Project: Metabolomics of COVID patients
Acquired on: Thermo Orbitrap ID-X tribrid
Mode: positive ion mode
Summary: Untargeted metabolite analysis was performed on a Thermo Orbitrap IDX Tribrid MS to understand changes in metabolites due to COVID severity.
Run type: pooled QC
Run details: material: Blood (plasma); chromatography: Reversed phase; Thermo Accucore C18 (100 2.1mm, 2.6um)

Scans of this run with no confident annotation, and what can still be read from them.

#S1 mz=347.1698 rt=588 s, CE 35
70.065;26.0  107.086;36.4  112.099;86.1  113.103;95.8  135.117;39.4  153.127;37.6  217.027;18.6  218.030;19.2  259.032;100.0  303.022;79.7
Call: By mass alone: 153.127 C10H17O+, 135.117 C10H15+, 107.086 C8H11+, 70.065 C4H8N+. Often a marker: 70.065 (proline immonium); isomers are possible. The spectrum may be mixed.

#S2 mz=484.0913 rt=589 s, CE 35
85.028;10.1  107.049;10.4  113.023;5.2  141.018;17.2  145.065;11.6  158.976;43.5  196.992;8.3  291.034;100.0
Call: By mass alone: 145.065 C10H9O+, 113.023 C5H5O3+, 107.049 C7H7O+, 85.028 C4H5O2+.

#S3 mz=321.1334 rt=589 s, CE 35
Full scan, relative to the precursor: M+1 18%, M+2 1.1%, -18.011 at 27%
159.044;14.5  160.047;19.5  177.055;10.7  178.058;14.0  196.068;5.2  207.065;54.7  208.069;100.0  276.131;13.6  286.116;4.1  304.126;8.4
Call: Best ion formula, uncertain: C17H21O6+. Another ion of the same compound would help confirm this. Some main peaks are unassigned, so the spectrum may be mixed.

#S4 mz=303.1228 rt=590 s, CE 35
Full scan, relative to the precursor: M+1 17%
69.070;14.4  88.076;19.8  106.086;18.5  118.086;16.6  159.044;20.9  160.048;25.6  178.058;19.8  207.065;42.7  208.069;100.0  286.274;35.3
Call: Best ion formula, uncertain: C17H19O5+. Some main peaks are unassigned, so the spectrum may be mixed.

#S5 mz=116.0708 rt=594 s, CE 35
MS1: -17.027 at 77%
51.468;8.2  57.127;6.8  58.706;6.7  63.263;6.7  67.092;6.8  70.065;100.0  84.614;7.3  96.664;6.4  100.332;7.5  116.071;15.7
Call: Likely formula C5H9NO2 ([M+H]+, ion C5H10NO2+). Class: Carboxylic acids and derivatives. This scan alone may not settle the call.
Fragment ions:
- 70.065 C4H8N+
- 116.071 C5H10NO2+ (precursor)
Structure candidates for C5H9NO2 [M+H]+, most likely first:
- Proline, O=C(O)C1CCCN1 (0.29)
- Allylglycine, C=CCC(N)C(=O)O (0.03)
- none of these (0.68)

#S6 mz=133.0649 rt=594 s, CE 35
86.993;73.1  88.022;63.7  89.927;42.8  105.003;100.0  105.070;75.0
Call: Best ion formula, uncertain: C9H9O+. Some main peaks are unassigned, so the spectrum may be mixed. The spectrum may be mixed.

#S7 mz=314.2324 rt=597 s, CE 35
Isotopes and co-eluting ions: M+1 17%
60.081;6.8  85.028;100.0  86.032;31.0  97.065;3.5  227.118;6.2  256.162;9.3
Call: Best ion formula, uncertain: C17H32NO4+. Another ion of the same compound would help confirm this.
Fragment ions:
- 60.081 C3H10N+
- 85.028 C4H5O2+

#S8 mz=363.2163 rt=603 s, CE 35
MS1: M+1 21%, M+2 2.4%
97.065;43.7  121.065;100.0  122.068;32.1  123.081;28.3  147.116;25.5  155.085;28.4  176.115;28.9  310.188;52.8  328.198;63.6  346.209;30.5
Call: Tentatively Hydrocortisone, CC12CCC(=O)C=C1CCC1C2C(O)CC2(C)C1CCC2(O)C(=O)CO or a related isomer (C21H30O5, [M+H]+). Some main peaks are unassigned, so the spectrum may be mixed.

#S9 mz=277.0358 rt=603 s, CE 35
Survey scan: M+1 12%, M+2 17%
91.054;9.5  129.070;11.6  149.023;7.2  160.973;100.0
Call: Likely inorganic or metal-containing ion.

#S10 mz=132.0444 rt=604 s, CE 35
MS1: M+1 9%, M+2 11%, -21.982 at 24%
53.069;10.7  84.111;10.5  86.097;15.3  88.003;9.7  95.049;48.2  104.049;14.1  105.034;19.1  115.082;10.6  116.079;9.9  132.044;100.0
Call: Composition C8H6NO+; not identified further. This scan alone may not settle the call.

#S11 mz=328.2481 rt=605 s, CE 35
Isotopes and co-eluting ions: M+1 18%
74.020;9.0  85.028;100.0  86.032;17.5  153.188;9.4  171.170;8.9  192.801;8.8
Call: Best ion formula, uncertain: C18H34NO4+.
Fragment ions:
- 85.028 C4H5O2+

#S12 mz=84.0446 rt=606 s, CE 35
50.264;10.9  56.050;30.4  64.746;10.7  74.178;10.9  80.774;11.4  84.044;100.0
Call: Composition C4H6NO+; not identified further. Another ion of the same compound would help confirm this.

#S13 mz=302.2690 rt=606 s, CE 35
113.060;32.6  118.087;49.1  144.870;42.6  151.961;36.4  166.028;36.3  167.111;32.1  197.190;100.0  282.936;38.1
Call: Composition C17H36NO3+; not identified further.

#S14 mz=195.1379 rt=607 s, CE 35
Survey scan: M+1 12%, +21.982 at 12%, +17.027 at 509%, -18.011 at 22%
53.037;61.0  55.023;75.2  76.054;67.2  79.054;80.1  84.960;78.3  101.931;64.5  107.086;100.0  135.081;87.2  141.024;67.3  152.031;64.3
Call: Composition C12H19O2+; not identified further. Some main peaks are unassigned, so the spectrum may be mixed.

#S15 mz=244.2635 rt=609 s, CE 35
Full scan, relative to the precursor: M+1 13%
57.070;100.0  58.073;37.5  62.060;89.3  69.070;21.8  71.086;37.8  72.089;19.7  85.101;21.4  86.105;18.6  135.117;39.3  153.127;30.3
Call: Likely formula C15H33NO ([M+H]+, ion C15H34NO+).
Fragment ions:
- 57.070 C4H9+
- 62.060 C2H8NO+
- 69.070 C5H9+
- 71.086 C5H11+
- 85.101 C6H13+
Structure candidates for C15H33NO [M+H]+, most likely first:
- 2-(tridecan-2-ylamino)ethanol, CCCCCCCCCCCC(C)NCCO (0.31)
- none of these (0.69)
